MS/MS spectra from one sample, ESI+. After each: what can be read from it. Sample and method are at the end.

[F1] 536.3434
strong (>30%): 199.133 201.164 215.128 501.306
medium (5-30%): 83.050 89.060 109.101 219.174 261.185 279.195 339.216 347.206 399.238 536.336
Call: By mass alone: 109.101 C8H13+, 89.060 C4H9O2+, 83.050 C5H7O+. Retention time: 5.7 min.

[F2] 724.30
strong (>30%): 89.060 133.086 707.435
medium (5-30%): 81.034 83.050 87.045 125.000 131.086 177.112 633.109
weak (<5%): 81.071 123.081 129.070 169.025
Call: By mass alone: 131.086 C10H11+, 89.060 C4H9O2+, 87.045 C4H7O2+, 83.050 C5H7O+, 81.034 C5H5O+. Possible markers: 89.060 (polyethylene glycol unit). Retention time: 5.8 min.

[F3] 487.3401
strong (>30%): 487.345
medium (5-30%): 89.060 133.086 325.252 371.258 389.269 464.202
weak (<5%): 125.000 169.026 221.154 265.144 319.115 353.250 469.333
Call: By mass alone: 89.060 C4H9O2+. Possible markers: 89.060 (polyethylene glycol unit). Retention time: 5.8 min.

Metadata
Organism: Homo sapiens
MS platform: Q Exactive
Sample metadata: method: Q Exactive; material: feces
Dataset: AMG SeedGrant
